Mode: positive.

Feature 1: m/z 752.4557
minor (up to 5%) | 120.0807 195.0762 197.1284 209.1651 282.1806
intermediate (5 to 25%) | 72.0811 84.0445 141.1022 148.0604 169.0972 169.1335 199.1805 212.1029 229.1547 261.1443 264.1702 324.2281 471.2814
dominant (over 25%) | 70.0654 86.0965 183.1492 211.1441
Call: Fragments with one fitting formula: 169.1335 C9H17N2O+, 169.0972 C8H13N2O2+, 141.1022 C7H13N2O+, 86.0965 C5H12N+, 84.0445 C4H6NO+, 72.0811 C4H10N+, 70.0654 C4H8N+. tR 4.6 min.

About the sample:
Source given for the study: food fermentation metagenome
Instrument: Q Exactive
Study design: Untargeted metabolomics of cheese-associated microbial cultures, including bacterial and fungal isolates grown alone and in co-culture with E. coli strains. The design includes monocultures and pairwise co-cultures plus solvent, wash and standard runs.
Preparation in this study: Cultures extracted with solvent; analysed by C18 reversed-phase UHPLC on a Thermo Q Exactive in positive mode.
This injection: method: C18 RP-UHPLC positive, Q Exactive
Study: cheese cultures - Jan 2018
